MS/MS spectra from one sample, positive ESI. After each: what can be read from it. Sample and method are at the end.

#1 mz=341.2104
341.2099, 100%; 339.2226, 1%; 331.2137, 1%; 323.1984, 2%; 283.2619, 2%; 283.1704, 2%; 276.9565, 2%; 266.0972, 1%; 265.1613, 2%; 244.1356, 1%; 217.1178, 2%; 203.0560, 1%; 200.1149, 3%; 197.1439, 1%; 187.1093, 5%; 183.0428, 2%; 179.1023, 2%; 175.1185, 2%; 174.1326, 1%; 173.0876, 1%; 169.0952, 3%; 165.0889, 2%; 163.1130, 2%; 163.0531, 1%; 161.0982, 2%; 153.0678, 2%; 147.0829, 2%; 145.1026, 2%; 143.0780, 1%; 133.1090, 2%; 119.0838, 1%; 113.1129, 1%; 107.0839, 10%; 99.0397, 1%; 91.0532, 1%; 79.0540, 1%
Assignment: Ion formula probably C22H29O3+. Eluted at 229 s.

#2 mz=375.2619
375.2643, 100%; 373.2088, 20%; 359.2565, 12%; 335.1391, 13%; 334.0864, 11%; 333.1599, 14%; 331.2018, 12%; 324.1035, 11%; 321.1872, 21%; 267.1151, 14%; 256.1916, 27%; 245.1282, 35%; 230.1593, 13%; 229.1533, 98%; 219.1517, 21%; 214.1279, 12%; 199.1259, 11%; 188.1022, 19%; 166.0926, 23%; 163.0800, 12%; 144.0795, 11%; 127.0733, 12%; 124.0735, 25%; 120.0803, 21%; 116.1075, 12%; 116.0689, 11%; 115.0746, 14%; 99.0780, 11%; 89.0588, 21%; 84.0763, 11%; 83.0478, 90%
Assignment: Fragments with one fitting formula: 144.0795 C10H10N+, 120.0803 C8H10N+, 89.0588 C4H9O2+. Commonly read as 120.0803 (phenylalanine immonium), 89.0588 (polyethylene glycol unit), though other structures fit. Formula: undetermined. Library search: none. Eluted at 161 s.

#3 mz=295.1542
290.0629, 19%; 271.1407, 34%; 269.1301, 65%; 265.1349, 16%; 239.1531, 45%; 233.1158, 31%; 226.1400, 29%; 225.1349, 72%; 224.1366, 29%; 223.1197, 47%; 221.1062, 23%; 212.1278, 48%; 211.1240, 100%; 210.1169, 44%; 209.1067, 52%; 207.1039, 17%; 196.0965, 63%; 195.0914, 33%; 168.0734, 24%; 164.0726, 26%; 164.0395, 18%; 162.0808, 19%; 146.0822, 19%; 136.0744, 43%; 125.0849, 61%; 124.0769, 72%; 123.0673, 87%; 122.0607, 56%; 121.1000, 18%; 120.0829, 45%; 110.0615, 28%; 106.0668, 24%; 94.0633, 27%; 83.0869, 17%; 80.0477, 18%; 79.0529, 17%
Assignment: Fragments with one fitting formula: 121.1000 C9H13+, 79.0529 C6H7+. Formula: undetermined. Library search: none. Eluted at 173 s.

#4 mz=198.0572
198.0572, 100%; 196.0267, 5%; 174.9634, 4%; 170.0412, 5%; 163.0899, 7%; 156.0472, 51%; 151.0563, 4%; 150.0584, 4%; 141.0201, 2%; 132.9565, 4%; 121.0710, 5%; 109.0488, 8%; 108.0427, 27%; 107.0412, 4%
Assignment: Ion formula probably C9H12NO2S+. This spectrum alone may not be enough to confirm it. Eluted at 137 s.
Fragment ions: 108.0427 = C6H6NO+ (loss of C3H6OS) | 156.0472 = C7H10NOS+ (loss of C2H2O) | 198.0572 = C9H12NO2S+ precursor

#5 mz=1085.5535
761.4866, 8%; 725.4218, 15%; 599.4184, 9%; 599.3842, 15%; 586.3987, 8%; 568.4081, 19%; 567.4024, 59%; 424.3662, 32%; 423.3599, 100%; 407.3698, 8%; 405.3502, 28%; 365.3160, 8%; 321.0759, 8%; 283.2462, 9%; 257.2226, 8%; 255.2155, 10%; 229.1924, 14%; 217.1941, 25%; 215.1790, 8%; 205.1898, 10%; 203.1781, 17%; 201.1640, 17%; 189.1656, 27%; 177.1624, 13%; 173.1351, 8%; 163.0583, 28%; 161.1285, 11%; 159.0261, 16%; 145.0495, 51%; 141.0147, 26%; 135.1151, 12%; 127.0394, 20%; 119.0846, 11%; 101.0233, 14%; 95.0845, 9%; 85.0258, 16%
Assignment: Tentatively CC1=C(O)C(=O)CC(OC2CC(C)(C)CC3C4=CCC5C6(C)CCC(OC7OC(C(=O)O)C(O)C(O)C7OC7OC(CO)C(O)C(O)C7OC7OC(CO)C(O)C(O)C7O)C(C)(CO)C6CCC5(C)C4(C)CCC23C)O1 or a related isomer (C54H84O22, [M+H]+). Likely class: Prenol lipids. Eluted at 223 s.
Fragment ions: 95.0845 = C7H11+ | 101.0233 = C4H5O3+ | 119.0846 = C9H11+ | 135.1151 = C10H15+ | 145.0495 = C6H9O4+ | 163.0583 = C6H11O5+ | 177.1624 = C13H21+ | 203.1781 = C15H23+ | 215.1790 = C16H23+ | 217.1941 = C16H25+ | 229.1924 = C17H25+ | 365.3160 = C27H41+ | 405.3502 = C30H45+ | 423.3599 = C30H47O+ | 725.4218 = C42H61O10+ | 761.4866 = C36H73O16+
Candidates for C54H84O22 [M+H]+, with the chance of each: CC1=C(O)C(=O)CC(OC2CC(C)(C)CC3C4=CCC5C6(C)CCC(OC7OC(C(=O)O)C(O)C(O)C7OC7OC(CO)C(O)C(O)C7OC7OC(CO)C(O)C(O)C7O)C(C)(CO)C6CCC5(C)C4(C)CCC23C)O1 0.65 | CC1=C(O)C(=O)CC(OC23CCC(C)(C)CC2C2=CCC4C5(C)CCC(OC6OC(C(=O)O)C(O)C(O)C6OC6OC(CO)C(O)C(O)C6OC6OC(CO)C(O)C(O)C6O)C(C)(CO)C5CCC4(C)C2(C)CC3C)O1 0.07 | other 0.28

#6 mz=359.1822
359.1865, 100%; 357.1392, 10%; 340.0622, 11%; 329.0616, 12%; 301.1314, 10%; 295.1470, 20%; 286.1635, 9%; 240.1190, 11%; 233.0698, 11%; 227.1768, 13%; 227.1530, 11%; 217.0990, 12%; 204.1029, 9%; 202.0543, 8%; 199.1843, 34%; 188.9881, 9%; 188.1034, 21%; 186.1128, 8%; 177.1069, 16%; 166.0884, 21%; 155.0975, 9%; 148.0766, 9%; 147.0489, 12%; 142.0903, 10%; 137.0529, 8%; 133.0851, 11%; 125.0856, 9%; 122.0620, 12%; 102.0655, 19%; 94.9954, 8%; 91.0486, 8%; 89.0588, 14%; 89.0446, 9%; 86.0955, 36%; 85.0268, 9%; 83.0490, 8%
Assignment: Fragments with one fitting formula: 102.0655 C3H8N3O+, 89.0588 C4H9O2+, 86.0955 C5H12N+, 83.0490 C5H7O+. Commonly read as 89.0588 (polyethylene glycol unit), 86.0955 (leucine or isoleucine immonium), though other structures fit. Formula: undetermined. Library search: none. Eluted at 159 s.

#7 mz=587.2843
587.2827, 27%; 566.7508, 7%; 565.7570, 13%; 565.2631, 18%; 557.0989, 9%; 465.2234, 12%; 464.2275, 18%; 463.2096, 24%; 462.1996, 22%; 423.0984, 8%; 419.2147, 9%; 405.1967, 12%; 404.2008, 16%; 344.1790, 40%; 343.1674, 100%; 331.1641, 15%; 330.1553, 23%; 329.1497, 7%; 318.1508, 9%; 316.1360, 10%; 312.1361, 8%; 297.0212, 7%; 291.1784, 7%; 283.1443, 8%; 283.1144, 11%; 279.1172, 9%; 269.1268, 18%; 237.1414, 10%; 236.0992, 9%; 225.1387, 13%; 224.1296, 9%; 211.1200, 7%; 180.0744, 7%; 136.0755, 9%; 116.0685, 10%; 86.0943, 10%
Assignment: Likely formula C33H38N4O6 ([M+H]+, ion C33H39N4O6+). Likely class: Tetrapyrroles and derivatives. A better scan would help confirm this. Eluted at 176 s.
Fragment ions: 136.0755 = C8H10NO+ | 269.1268 = C16H17N2O2+ | 312.1361 = C22H18NO+ | 316.1360 = C12H20N4O6+• | 330.1553 = C18H22N2O4+• | 331.1641 = C18H23N2O4+ | 343.1674 = C24H23O2+ | 344.1790 = C15H26N3O6+ | 404.2008 = C20H28N4O5+• | 419.2147 = C22H31N2O6+ | 462.1996 = C26H28N3O5+ | 463.2096 = C28H31O6+ | 464.2275 = C27H32N2O5+• | 587.2827 = C33H39N4O6+ precursor
Candidates for C33H38N4O6 [M+H]+, with the chance of each: C=CC1=C(C)C(Cc2[nH]c(C=c3[nH]c(=CC4=NC(=O)C(C)C4=CC)c(C)c3CCC(=O)O)c(CCC(=O)O)c2C)NC1=O 0.18 | other 0.82

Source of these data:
Sample origin: Homo sapiens
Instrument: maXis
Run details: extract: methanol-water (1:1); method: reverse phase C18, ESI positive, maXis II; material: feces; clinical group: liver cirrhosis
Dataset: twin study
Tags: fecal, NAFLD, twins
Accession: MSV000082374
